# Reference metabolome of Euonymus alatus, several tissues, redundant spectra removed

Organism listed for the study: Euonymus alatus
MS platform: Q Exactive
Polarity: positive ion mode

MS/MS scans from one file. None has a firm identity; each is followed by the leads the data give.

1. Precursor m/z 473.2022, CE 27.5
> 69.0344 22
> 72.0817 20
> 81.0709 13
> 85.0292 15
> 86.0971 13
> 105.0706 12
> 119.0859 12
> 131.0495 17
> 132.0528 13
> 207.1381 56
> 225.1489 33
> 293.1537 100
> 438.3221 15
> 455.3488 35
Fragments with one fitting formula: 119.0859 C9H11+, 105.0706 C8H9+, 86.0971 C5H12N+, 85.0292 C4H5O2+.

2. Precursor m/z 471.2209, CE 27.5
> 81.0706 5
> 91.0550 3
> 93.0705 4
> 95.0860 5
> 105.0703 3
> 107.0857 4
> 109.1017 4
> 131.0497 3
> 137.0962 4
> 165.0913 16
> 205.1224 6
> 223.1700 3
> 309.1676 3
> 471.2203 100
Tentative composition C22H32N4NaO6+. This spectrum alone may not be enough to confirm it. Estimated probability 0.51.
Peak formulas, by exact mass: m/z 81.0706 C6H9+ | m/z 91.0550 C7H7+ | m/z 93.0705 C7H9+ | m/z 95.0860 C7H11+ | m/z 105.0703 C8H9+ | m/z 107.0857 C8H11+ | m/z 109.1017 C8H13+ | m/z 131.0497 C9H7O+ | m/z 137.0962 C9H13O+ | m/z 165.0913 C10H13O2+ | m/z 205.1224 C13H17O2+ | m/z 223.1700 C14H23O2+ | m/z 309.1676 C15H26NaO5+ | m/z 471.2203 precursor

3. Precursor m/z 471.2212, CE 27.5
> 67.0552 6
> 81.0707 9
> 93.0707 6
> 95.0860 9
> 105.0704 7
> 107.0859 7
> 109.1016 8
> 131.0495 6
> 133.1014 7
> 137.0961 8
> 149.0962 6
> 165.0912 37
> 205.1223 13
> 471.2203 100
Tentative composition C22H32N4NaO6+. This spectrum alone may not be enough to confirm it. Estimated probability 0.58.
Peak formulas, by exact mass: m/z 67.0552 C5H7+ | m/z 81.0707 C6H9+ | m/z 93.0707 C7H9+ | m/z 95.0860 C7H11+ | m/z 105.0704 C8H9+ | m/z 107.0859 C8H11+ | m/z 109.1016 C8H13+ | m/z 131.0495 C9H7O+ | m/z 133.1014 C10H13+ | m/z 137.0961 C9H13O+ | m/z 149.0962 C10H13O+ | m/z 165.0912 C10H13O2+ | m/z 205.1223 C13H17O2+ | m/z 471.2203 precursor

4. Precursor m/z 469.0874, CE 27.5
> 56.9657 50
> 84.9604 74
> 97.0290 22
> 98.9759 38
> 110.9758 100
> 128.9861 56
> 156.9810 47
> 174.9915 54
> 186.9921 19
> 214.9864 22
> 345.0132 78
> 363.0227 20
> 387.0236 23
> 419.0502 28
Probably not a sample metabolite as such: calcium adduct ion, CaC16H21N4O10+. Estimated probability 0.64.

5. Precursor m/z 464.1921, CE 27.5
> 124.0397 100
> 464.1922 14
Fragments with one fitting formula: 124.0397 C6H6NO2+. Candidate ion formulas, none certain: C23H30NO9+ (100% of fragment height).

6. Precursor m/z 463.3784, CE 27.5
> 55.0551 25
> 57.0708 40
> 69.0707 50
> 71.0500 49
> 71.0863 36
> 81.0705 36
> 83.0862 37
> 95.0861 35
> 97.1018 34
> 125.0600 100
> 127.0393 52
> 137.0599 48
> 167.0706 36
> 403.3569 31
Ion C29H51O4+, likely [M+H]+ of C29H50O4; structure open. Estimated probability 0.85.
Peak formulas, by exact mass: m/z 55.0551 C4H7+ | m/z 57.0708 C4H9+ | m/z 69.0707 C5H9+ | m/z 71.0500 C4H7O+ | m/z 71.0863 C5H11+ | m/z 81.0705 C6H9+ | m/z 83.0862 C6H11+ | m/z 95.0861 C7H11+ | m/z 97.1018 C7H13+ | m/z 125.0600 C7H9O2+ | m/z 127.0393 C6H7O3+ | m/z 137.0599 C8H9O2+ | m/z 167.0706 C9H11O3+ | m/z 403.3569 C27H47O2+ loss of C2H4O2
Possible structures for C29H50O4 [M+H]+ (probability): 25% Alpha-Tocospiro A, CC(=O)C1(O)C(C)=C(C)C(=O)C12CCC(C)(CCCC(C)CCCC(C)CCCC(C)C)O2 | 18% CC(=O)C12OC(C)(CCCC(C)CCCC(C)CCCC(C)C)CCC1(O)C(=O)C(C)=C2C | 15% CC1=C(C)C(=O)C2(CCC(C)(O)CCCC(C)CCCC(C)CCCC(C)C)OC2(C)C1=O | 42% something else

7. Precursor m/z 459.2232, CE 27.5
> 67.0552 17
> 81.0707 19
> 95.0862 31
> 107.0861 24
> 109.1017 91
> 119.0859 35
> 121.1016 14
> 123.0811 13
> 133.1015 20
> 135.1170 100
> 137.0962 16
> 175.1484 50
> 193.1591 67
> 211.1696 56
Tentatively CC1=CC(=O)CC(C)(C)C1CCC(C)OC1OC(COC(=O)CC(=O)O)C(O)C(O)C1O or a related isomer (C22H34O10, [M+H]+). Likely class: Fatty Acyls. Estimated probability 0.68.
Peak formulas, by exact mass: m/z 67.0552 C5H7+ | m/z 81.0707 C6H9+ | m/z 95.0862 C7H11+ | m/z 107.0861 C8H11+ | m/z 109.1017 C8H13+ | m/z 119.0859 C9H11+ | m/z 121.1016 C9H13+ | m/z 123.0811 C8H11O+ | m/z 133.1015 C10H13+ | m/z 135.1170 C10H15+ | m/z 137.0962 C9H13O+ | m/z 175.1484 C13H19+ | m/z 193.1591 C13H21O+ | m/z 211.1696 C13H23O2+
Possible structures for C22H34O10 [M+H]+ (probability): 68% CC1=CC(=O)CC(C)(C)C1CCC(C)OC1OC(COC(=O)CC(=O)O)C(O)C(O)C1O | 32% something else

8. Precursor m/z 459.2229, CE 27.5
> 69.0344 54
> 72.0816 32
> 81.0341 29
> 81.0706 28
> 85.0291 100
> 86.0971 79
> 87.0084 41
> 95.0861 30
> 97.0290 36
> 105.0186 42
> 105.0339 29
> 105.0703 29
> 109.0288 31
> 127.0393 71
Fragments with one fitting formula: 127.0393 C6H7O3+, 109.0288 C6H5O2+, 105.0703 C8H9+, 105.0186 C3H5O4+, 97.0290 C5H5O2+, 95.0861 C7H11+, 87.0084 C3H3O3+, 86.0971 C5H12N+, 85.0291 C4H5O2+, 81.0706 C6H9+, 81.0341 C5H5O+. Often a marker: 86.0971 (leucine or isoleucine immonium); isomers are possible.

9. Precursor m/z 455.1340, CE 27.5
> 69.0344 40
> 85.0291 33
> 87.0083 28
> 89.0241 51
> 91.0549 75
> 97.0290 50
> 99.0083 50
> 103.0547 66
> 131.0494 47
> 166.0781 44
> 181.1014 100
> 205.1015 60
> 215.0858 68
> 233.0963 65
Candidate ion formulas, none certain: C24H23O9+ (95% of fragment height). Assuming C24H23O9+: fragment formulas: 233.0963 C17H13O+, 215.0858 C17H11+, 205.1015 C16H13+, 181.1014 C14H13+, 131.0494 C9H7O+, 103.0547 C8H7+, 99.0083 C4H3O3+, 97.0290 C5H5O2+, 91.0549 C7H7+, 89.0241 C3H5O3+, 87.0083 C3H3O3+, 85.0291 C4H5O2+, 69.0344 C4H5O+.

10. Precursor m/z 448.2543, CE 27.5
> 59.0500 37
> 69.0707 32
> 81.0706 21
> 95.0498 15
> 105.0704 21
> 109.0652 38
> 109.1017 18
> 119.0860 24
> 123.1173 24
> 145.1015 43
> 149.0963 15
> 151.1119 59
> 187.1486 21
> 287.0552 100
Fragments with one fitting formula: 151.1119 C10H15O+, 149.0963 C10H13O+, 145.1015 C11H13+, 123.1173 C9H15+, 119.0860 C9H11+, 109.1017 C8H13+, 109.0652 C7H9O+, 105.0704 C8H9+, 95.0498 C6H7O+, 81.0706 C6H9+, 69.0707 C5H9+.

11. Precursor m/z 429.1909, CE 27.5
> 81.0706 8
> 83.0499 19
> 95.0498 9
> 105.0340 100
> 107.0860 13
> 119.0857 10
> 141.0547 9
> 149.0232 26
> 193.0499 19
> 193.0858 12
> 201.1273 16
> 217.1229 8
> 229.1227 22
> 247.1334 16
Tentative composition C24H29O7+. Estimated probability 0.63.
Peak formulas, by exact mass: m/z 81.0706 C6H9+ | m/z 83.0499 C5H7O+ | m/z 95.0498 C6H7O+ | m/z 105.0340 C7H5O+ | m/z 107.0860 C8H11+ | m/z 119.0857 C9H11+ | m/z 141.0547 C7H9O3+ | m/z 149.0232 C8H5O3+ | m/z 193.0499 C10H9O4+ | m/z 193.0858 C11H13O3+ | m/z 201.1273 C14H17O+ | m/z 217.1229 C14H17O2+ | m/z 229.1227 C15H17O2+ | m/z 247.1334 C15H19O3+

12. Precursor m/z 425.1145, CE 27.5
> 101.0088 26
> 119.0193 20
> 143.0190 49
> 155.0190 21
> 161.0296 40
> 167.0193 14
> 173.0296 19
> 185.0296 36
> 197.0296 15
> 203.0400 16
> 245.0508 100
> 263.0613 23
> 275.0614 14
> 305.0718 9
Mass differences fit C6H10O5 to 263.0613, C6H12O6 to 245.0508, C12H20O10 to 101.0088.

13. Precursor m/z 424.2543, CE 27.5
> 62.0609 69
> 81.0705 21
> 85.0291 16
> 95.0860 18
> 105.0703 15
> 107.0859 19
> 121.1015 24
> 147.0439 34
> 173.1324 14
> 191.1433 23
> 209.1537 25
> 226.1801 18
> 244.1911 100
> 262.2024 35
Tentative composition C19H38NO9+. Estimated probability 0.66.
Peak formulas, by exact mass: m/z 81.0705 C6H9+ | m/z 85.0291 C4H5O2+ | m/z 95.0860 C7H11+ | m/z 105.0703 C8H9+ | m/z 107.0859 C8H11+ | m/z 121.1015 C9H13+ | m/z 147.0439 C9H7O2+ | m/z 173.1324 C13H17+ | m/z 191.1433 C13H19O+ | m/z 209.1537 C13H21O2+ | m/z 226.1801 C13H24NO2+ | m/z 244.1911 C13H26NO3+ | m/z 262.2024 C13H28NO4+

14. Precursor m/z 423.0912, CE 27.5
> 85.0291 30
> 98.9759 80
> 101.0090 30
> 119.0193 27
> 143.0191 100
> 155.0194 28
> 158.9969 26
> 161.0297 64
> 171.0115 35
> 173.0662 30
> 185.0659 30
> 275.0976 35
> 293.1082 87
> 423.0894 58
Fragments with one fitting formula: 85.0291 C4H5O2+.

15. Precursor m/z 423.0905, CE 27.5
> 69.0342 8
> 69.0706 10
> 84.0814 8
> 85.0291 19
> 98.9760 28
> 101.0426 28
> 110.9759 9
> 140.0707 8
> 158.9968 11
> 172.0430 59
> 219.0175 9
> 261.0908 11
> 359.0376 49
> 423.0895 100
Fragments with one fitting formula: 140.0707 C7H10NO2+, 85.0291 C4H5O2+, 84.0814 C5H10N+, 69.0706 C5H9+, 69.0342 C4H5O+.

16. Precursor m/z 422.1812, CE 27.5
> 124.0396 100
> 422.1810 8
Tentative composition C21H28NO8+. Estimated probability 0.53.
Peak formulas, by exact mass: m/z 124.0396 C6H6NO2+ | m/z 422.1810 precursor

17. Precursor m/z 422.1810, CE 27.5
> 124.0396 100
Tentative composition C21H28NO8+. Estimated probability 0.53.
Peak formulas, by exact mass: m/z 124.0396 C6H6NO2+

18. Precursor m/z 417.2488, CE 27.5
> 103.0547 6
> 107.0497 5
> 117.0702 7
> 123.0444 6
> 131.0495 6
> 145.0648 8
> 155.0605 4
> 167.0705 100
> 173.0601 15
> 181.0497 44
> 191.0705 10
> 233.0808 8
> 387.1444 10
Tentative composition C21H37O8+. Estimated probability 0.56.
Peak formulas, by exact mass: m/z 103.0547 C8H7+ | m/z 107.0497 C7H7O+ | m/z 117.0702 C9H9+ | m/z 123.0444 C7H7O2+ | m/z 131.0495 C9H7O+ | m/z 145.0648 C10H9O+ | m/z 167.0705 C9H11O3+ | m/z 173.0601 C11H9O2+ | m/z 181.0497 C9H9O4+ | m/z 191.0705 C11H11O3+

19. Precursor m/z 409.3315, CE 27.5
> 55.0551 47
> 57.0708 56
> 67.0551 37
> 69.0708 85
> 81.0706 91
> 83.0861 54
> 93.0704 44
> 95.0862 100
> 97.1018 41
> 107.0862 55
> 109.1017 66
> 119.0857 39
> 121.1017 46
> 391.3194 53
Fragments with one fitting formula: 121.1017 C9H13+, 119.0857 C9H11+, 109.1017 C8H13+, 107.0862 C8H11+, 97.1018 C7H13+, 95.0862 C7H11+, 93.0704 C7H9+, 83.0861 C6H11+, 81.0706 C6H9+.

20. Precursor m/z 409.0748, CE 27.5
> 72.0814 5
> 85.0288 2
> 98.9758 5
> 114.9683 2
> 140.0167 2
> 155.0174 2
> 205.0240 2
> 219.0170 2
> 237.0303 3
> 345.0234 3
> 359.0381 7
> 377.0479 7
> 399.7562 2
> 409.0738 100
Fragments with one fitting formula: 85.0288 C4H5O2+, 72.0814 C4H10N+.

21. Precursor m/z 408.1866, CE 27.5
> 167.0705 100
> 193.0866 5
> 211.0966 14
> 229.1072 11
Tentatively COc1cc(CC(O)CO)cc(OC)c1OC1OC(CO)C(O)C(O)C1O or a related isomer (C17H26O10, [M+NH4]+). Estimated probability 0.53.
Peak formulas, by exact mass: m/z 167.0705 C9H11O3+ | m/z 193.0866 C11H13O3+ | m/z 211.0966 C11H15O4+ | m/z 229.1072 C11H17O5+
Possible structures for C17H26O10 [M+NH4]+ (probability): 53% COc1cc(CC(O)CO)cc(OC)c1OC1OC(CO)C(O)C(O)C1O | 10% Todatriol glucoside, COc1cc(CC(O)COC2OC(CO)C(O)C(O)C2O)cc(O)c1OC | 6% COc1cc(CC(O)COC2OC(CO)C(O)C(O)C2O)cc(OC)c1O | 31% something else

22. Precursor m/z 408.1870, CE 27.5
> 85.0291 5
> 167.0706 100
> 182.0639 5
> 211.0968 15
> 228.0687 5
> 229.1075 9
Tentatively COc1cc(CC(O)CO)cc(OC)c1OC1OC(CO)C(O)C(O)C1O or a related isomer (C17H26O10, [M+NH4]+). Estimated probability 0.51.
Peak formulas, by exact mass: m/z 85.0291 C4H5O2+ | m/z 167.0706 C9H11O3+ | m/z 211.0968 C11H15O4+ | m/z 229.1075 C11H17O5+
Possible structures for C17H26O10 [M+NH4]+ (probability): 51% COc1cc(CC(O)CO)cc(OC)c1OC1OC(CO)C(O)C(O)C1O | 10% Todatriol glucoside, COc1cc(CC(O)COC2OC(CO)C(O)C(O)C2O)cc(O)c1OC | 6% COc1cc(CC(O)COC2OC(CO)C(O)C(O)C2O)cc(OC)c1O | 33% something else

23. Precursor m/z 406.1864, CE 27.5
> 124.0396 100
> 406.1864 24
Ion C21H28NO7+, likely [M+H]+ of C21H27NO7; structure open. Estimated probability 0.79.
Peak formulas, by exact mass: m/z 124.0396 C6H6NO2+ | m/z 406.1864 precursor

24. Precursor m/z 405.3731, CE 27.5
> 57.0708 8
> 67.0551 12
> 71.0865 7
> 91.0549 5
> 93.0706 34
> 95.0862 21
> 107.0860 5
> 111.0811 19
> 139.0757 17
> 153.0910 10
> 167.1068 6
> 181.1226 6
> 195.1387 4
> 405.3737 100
Candidate ion formulas, none certain: C27H49O2+ (80% of fragment height). Assuming C27H49O2+: main product ions: 195.1387 C12H19O2+, 181.1226 C11H17O2+, 167.1068 C10H15O2+, 153.0910 C9H13O2+, 139.0757 C8H11O2+, 111.0811 C7H11O+, 107.0860 C8H11+, 95.0862 C7H11+, 93.0706 C7H9+, 91.0549 C7H7+, 71.0865 C5H11+, 67.0551 C5H7+, 57.0708 C4H9+.

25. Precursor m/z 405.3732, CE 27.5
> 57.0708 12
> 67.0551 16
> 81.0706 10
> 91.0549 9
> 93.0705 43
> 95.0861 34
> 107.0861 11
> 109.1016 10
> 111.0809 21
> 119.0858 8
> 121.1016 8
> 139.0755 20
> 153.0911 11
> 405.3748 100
Tentative composition C27H49O2+. Estimated probability 0.72.
Peak formulas, by exact mass: m/z 57.0708 C4H9+ | m/z 67.0551 C5H7+ | m/z 81.0706 C6H9+ | m/z 91.0549 C7H7+ | m/z 93.0705 C7H9+ | m/z 95.0861 C7H11+ | m/z 107.0861 C8H11+ | m/z 109.1016 C8H13+ | m/z 111.0809 C7H11O+ | m/z 119.0858 C9H11+ | m/z 121.1016 C9H13+ | m/z 139.0755 C8H11O2+ | m/z 153.0911 C9H13O2+ | m/z 405.3748 precursor

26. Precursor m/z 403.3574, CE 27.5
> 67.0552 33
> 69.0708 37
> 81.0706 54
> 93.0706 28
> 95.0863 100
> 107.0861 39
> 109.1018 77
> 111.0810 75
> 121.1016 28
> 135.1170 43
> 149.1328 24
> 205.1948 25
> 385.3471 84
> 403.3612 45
Ion C27H47O2+, likely [M+H]+ of C27H46O2; structure open. Estimated probability 0.71.
Peak formulas, by exact mass: m/z 67.0552 C5H7+ | m/z 69.0708 C5H9+ | m/z 81.0706 C6H9+ | m/z 93.0706 C7H9+ | m/z 95.0863 C7H11+ | m/z 107.0861 C8H11+ | m/z 109.1018 C8H13+ | m/z 111.0810 C7H11O+ | m/z 121.1016 C9H13+ | m/z 135.1170 C10H15+ | m/z 149.1328 C11H17+ | m/z 205.1948 C15H25+ | m/z 385.3471 C27H45O+ loss of H2O | m/z 403.3612 precursor

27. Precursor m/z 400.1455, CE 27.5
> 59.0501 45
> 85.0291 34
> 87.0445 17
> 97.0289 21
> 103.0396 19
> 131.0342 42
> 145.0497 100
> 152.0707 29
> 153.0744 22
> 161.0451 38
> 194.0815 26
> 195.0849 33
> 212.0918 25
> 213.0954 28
Tentative composition C14H26NO12+. Estimated probability 0.61.
Peak formulas, by exact mass: m/z 59.0501 C3H7O+ | m/z 85.0291 C4H5O2+ | m/z 87.0445 C4H7O2+ | m/z 97.0289 C5H5O2+ | m/z 103.0396 C4H7O3+ | m/z 131.0342 C5H7O4+ | m/z 145.0497 C6H9O4+ | m/z 152.0707 C8H10NO2+ | m/z 161.0451 C6H9O5+ | m/z 194.0815 C10H12NO3+ | m/z 212.0918 C10H14NO4+

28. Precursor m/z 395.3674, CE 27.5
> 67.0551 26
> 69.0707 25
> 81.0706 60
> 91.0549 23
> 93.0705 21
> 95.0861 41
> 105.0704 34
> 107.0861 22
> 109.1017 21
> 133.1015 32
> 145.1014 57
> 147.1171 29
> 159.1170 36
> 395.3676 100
Ion C29H47+, likely [M+H-2H2O]+ of C29H50O2; structure open. Estimated probability 0.86.
Peak formulas, by exact mass: m/z 67.0551 C5H7+ | m/z 69.0707 C5H9+ | m/z 81.0706 C6H9+ | m/z 91.0549 C7H7+ | m/z 93.0705 C7H9+ | m/z 95.0861 C7H11+ | m/z 105.0704 C8H9+ | m/z 107.0861 C8H11+ | m/z 109.1017 C8H13+ | m/z 133.1015 C10H13+ | m/z 145.1014 C11H13+ | m/z 147.1171 C11H15+ | m/z 159.1170 C12H15+ | m/z 395.3676 precursor

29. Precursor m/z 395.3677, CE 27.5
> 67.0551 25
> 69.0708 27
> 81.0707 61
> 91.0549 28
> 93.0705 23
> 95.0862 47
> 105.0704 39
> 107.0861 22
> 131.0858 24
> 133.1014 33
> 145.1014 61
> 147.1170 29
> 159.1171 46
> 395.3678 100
Ion C29H47+, likely [M+H-2H2O]+ of C29H50O2; structure open. Likely class: Steroids and steroid derivatives. Estimated probability 0.86.
Peak formulas, by exact mass: m/z 67.0551 C5H7+ | m/z 69.0708 C5H9+ | m/z 81.0707 C6H9+ | m/z 91.0549 C7H7+ | m/z 93.0705 C7H9+ | m/z 95.0862 C7H11+ | m/z 105.0704 C8H9+ | m/z 107.0861 C8H11+ | m/z 131.0858 C10H11+ | m/z 133.1014 C10H13+ | m/z 145.1014 C11H13+ | m/z 147.1170 C11H15+ | m/z 159.1171 C12H15+ | m/z 395.3678 precursor
